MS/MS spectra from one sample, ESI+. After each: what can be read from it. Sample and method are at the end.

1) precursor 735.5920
359.2938 [999] C24H39O2+, 323.2723 [438] C24H35+,
360.2998 [418], 341.2838 [301] C24H37O+,
195.1358 [224], 191.1766 [195],
163.1490 [187] C12H19+, 151.1440 [162],
109.1010 [160] C8H13+, 277.2141 [158],
335.1850 [156] C19H27O5+, 221.1493 [154],
177.1618 [143], 203.1842 [132],
264.2072 [129] C17H28O2+•, 205.1573 [122],
149.1385 [121], 150.1404 [121],
263.1973 [109], 355.2204 [104],
342.2884 [101], 699.5441 [101],
323.1661 [99] C21H23O3+, 333.2380 [99],
353.1939 [98], 213.1599 [97],
189.1624 [94], 421.2329 [91]
Assignment: Tentative composition C48H79O5+. Estimated probability 0.81. Retention time: 602 s.
Possible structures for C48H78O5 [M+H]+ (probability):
  CC(CCC(=O)OC1CCC2(C)C(CCC3C2CCC2(C)C(C(C)CCC(=O)O)CCC32)C1)C1CCC2C3CCC4CC(O)CCC4(C)C3CCC12C: 0.08
  CC(CCC(=O)OC1CCC2(C)C(C1)CC(O)C1C2CCC2(C)C(C(C)CCC(=O)O)CCC12)C1CCC2C3CCC4CCCCC4(C)C3CCC12C: 0.03
  not listed: 0.89

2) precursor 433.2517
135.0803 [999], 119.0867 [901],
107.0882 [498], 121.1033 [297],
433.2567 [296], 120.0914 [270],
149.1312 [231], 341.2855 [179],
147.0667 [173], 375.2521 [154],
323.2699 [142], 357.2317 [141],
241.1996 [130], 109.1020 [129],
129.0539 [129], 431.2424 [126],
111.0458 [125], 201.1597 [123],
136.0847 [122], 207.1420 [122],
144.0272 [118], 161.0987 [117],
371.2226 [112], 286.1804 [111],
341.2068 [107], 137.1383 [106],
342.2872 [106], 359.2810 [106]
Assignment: Fragments with one fitting formula: 119.0867 C9H11+, 109.1020 C8H13+. Retention time: 500 s.

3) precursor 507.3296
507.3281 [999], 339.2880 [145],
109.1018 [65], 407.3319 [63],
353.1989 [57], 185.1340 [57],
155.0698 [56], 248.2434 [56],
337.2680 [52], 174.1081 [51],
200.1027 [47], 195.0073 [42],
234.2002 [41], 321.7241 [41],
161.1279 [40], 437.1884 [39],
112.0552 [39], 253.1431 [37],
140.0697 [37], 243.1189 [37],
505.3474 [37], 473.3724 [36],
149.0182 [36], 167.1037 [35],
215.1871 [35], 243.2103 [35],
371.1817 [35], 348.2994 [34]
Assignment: Fragments with one fitting formula: 109.1018 C8H13+. Retention time: 610 s.

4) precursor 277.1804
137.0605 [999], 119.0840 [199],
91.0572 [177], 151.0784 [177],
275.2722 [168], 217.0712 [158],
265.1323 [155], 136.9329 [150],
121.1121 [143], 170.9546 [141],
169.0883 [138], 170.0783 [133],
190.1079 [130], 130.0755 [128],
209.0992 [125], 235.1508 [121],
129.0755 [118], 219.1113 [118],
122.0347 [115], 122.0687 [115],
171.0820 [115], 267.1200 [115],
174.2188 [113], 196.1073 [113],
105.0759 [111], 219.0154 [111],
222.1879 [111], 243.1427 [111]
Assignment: Tentative composition C17H25O3+. Much of the strong signal is not assigned to this ion. Retention time: 512 s.

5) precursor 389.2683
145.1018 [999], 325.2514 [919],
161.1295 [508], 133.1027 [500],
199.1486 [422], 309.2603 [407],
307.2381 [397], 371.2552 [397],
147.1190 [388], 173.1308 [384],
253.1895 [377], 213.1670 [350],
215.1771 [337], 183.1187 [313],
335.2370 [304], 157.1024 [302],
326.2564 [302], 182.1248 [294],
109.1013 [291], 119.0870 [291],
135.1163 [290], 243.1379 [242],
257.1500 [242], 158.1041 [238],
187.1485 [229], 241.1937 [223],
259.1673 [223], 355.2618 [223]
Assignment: Likely formula C24H36O4 ([M+H]+, ion C24H37O4+). Retention time: 499 s.

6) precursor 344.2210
135.0452 [999] C8H7O2+, 222.1862 [205] C14H24NO+,
105.0330 [157] C7H5O+, 324.2796 [117],
159.9712 [108], 137.0767 [107],
161.1330 [104] C12H17+, 333.2448 [102],
121.0645 [101] C8H9O+, 178.1466 [101],
105.0540 [98] C4H9O3+, 263.0703 [95],
135.0922 [94], 154.1226 [94] C9H16NO+,
113.0779 [92], 137.1345 [92],
148.1215 [92], 181.0742 [92],
229.2015 [91], 112.0787 [89],
161.0566 [89], 213.0883 [89],
259.1415 [89], 265.1572 [89],
229.1376 [88], 296.1272 [88],
155.9888 [86], 164.1463 [85]
Assignment: Likely formula C21H29NO3 ([M+H]+, ion C21H30NO3+). Estimated probability 0.77. Retention time: 594 s.
Possible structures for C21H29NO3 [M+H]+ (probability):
  Piperolein B, O=C(CCCCCCC=Cc1ccc2c(c1)OCO2)N1CCCCC1: 0.21
  not listed: 0.79

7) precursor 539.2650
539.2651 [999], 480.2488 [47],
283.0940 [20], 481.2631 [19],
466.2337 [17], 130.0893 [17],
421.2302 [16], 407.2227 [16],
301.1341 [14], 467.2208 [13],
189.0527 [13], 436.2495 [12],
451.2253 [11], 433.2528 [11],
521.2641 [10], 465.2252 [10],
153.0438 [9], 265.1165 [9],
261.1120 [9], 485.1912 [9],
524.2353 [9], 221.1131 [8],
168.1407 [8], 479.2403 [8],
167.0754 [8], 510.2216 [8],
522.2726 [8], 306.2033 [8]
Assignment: Losses from the precursor: C5H8O4 to 407.2227. Retention time: 603 s.

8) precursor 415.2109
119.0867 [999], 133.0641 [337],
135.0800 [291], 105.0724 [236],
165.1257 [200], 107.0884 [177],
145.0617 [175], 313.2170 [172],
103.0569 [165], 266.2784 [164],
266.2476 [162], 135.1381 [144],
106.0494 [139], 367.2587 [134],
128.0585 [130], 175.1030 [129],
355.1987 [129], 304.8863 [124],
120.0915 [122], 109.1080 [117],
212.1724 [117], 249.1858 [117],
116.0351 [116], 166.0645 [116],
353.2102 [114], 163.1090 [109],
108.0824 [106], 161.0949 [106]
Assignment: Likely formula C24H30O6 ([M+H]+, ion C24H31O6+). Much of the strong signal is not assigned to this ion. Retention time: 541 s.

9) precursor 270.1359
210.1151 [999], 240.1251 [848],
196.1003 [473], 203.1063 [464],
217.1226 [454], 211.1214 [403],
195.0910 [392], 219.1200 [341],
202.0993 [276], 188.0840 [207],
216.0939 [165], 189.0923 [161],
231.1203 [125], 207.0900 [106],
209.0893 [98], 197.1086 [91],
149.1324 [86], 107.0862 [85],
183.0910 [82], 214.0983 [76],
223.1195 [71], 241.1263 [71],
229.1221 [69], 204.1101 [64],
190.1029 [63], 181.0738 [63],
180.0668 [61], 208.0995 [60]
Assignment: Losses from the precursor: CH2O to 240.1251, C2H4O2 to 210.1151. Fragments with one fitting formula: 149.1324 C11H17+, 107.0862 C8H11+. Retention time: 604 s.

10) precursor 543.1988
543.1976 [999] precursor, 283.0936 [802] C15H16NaO4+,
284.0960 [188], 212.0436 [130] C11H9NaO3+•,
255.2234 [58], 325.1963 [42] C25H25+,
329.2077 [41], 219.2100 [39],
237.2190 [39], 349.2386 [38],
123.1151 [37], 540.3922 [37],
230.0540 [37], 339.1895 [35],
471.1300 [35], 156.0758 [33],
126.1024 [32]
Assignment: Tentative composition C30H32NaO8+. Estimated probability 0.55. Retention time: 547 s.

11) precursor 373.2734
355.2643 [999] C24H35O2+, 159.1160 [431] C12H15+,
268.2614 [402], 147.1170 [325] C11H15+,
121.1010 [321] C9H13+, 119.0868 [314] C9H11+,
227.1822 [314], 337.2549 [294] C24H33O+,
213.1604 [266], 133.1024 [261] C10H13+,
145.1017 [251] C11H13+, 161.1326 [245] C12H17+,
199.1476 [231] C15H19+, 338.2498 [230],
163.1136 [196], 247.1680 [196] C16H23O2+,
149.1313 [192], 157.1027 [192] C12H13+,
173.1324 [186] C13H17+, 195.1382 [177] C12H19O2+,
175.1481 [171] C13H19+, 131.0860 [169] C10H11+,
201.1669 [149], 135.1180 [145] C10H15+,
149.0967 [144] C10H13O+, 243.1781 [136],
319.2296 [136] C20H31O3+, 169.1010 [134] C13H13+
Assignment: Likely formula C24H40O5 ([M+H-2H2O]+, ion C24H37O3+). Class: Steroids and steroid derivatives. Estimated probability 0.70. Retention time: 486 s.

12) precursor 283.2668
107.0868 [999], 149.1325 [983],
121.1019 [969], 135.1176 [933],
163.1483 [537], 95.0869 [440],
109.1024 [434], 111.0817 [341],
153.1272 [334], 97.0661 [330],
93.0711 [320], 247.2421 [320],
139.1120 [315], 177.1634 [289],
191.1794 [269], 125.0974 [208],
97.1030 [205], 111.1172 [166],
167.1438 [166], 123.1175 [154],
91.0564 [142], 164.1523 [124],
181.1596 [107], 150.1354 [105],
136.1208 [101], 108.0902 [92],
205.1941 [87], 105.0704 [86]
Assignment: Not annotated. Retention time: 619 s.

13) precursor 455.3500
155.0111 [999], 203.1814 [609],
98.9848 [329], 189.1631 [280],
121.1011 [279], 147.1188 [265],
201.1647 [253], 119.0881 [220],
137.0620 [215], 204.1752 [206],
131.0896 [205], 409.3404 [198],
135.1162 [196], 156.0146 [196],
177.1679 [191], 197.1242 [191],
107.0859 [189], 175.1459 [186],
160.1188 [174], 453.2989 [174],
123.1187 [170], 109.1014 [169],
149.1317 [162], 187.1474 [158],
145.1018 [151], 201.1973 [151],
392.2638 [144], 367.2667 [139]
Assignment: Tentative composition C30H47O3+. Much of the strong signal is not assigned to this ion. Retention time: 576 s.

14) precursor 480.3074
165.0912 [999] C10H13O2+, 339.2878 [680] C21H39O3+,
308.2909 [297], 340.2961 [275],
184.0747 [202], 137.0984 [187],
205.1892 [169], 104.1081 [164] C5H14NO+,
125.0005 [149] C2H6O4P+, 191.1831 [145],
149.0935 [143], 179.1455 [139],
191.1074 [126] C12H15O2+, 310.2712 [124],
155.0091 [122], 134.0058 [112],
319.0942 [112], 166.0938 [111],
93.0744 [107], 247.2628 [107],
180.1126 [104], 201.1349 [104],
238.2447 [104], 151.0876 [103],
189.1308 [103], 74.8858 [101],
309.2939 [101], 121.0425 [98]
Assignment: The ion is C23H47NO7P+. Class: Glycerophospholipids. This scan alone may not settle the call. Estimated probability 0.97. Retention time: 562 s.

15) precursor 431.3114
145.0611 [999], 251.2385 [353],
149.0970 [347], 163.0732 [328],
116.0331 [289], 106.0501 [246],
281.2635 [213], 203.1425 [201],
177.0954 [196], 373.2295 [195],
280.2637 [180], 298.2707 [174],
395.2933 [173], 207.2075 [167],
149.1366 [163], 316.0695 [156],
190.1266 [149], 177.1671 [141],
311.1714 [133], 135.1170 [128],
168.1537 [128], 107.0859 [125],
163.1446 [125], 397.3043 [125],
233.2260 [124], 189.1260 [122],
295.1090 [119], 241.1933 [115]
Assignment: Tentative composition C22H43N2O6+. Retention time: 557 s.

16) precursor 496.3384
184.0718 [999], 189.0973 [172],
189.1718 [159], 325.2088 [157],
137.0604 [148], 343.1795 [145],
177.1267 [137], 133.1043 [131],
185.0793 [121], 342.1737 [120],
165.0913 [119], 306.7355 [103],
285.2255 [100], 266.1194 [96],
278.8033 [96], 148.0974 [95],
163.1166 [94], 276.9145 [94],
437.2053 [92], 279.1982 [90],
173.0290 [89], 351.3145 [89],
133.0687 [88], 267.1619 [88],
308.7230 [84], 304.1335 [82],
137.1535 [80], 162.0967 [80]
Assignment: Tentative composition C24H51NO7P+. Retention time: 543 s.

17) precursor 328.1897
131.0499 [999] C9H7O+, 103.0553 [618] C8H7+,
161.0591 [330] C10H9O2+, 132.0521 [182],
187.0742 [119], 106.0895 [115],
123.0806 [100] C8H11O+, 161.0970 [91] C11H13O+,
263.9029 [80], 213.0977 [78],
198.0432 [77], 199.0768 [74] C13H11O2+,
140.0670 [73], 152.1109 [73],
174.0671 [71], 182.0707 [70],
197.0989 [69], 128.0591 [68],
213.0739 [68], 241.1191 [68],
114.0842 [64], 298.0905 [64],
118.0766 [62], 172.9532 [62],
305.7163 [62], 131.0222 [61],
133.0939 [61], 326.3000 [61]
Assignment: Tentative composition C20H26NO3+. Estimated probability 0.90. Retention time: 541 s.

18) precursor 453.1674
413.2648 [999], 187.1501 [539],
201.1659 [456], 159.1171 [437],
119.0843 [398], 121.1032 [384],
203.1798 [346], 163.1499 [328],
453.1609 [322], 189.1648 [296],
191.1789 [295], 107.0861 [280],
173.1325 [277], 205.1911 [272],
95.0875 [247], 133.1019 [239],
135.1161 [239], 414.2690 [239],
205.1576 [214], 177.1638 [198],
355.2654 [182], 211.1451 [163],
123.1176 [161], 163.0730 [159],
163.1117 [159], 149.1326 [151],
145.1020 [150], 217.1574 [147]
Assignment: Fragments with one fitting formula: 173.1325 C13H17+, 159.1171 C12H15+, 149.1326 C11H17+, 145.1020 C11H13+, 133.1019 C10H13+, 123.1176 C9H15+, 107.0861 C8H11+. Retention time: 491 s.

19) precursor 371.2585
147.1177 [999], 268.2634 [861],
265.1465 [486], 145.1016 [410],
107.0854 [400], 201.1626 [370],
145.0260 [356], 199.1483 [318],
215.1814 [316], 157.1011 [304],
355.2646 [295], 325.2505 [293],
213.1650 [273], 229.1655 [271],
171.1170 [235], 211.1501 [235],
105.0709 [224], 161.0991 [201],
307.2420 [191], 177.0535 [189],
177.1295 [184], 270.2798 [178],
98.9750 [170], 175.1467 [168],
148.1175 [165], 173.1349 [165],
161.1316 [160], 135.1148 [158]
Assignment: The ion is C24H35O3+. Retention time: 481 s.

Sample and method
Sample origin: Homo sapiens
Mass spectrometer: maXis
Study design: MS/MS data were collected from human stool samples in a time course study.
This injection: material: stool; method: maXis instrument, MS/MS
Project: Human Stool Study from Human Stool
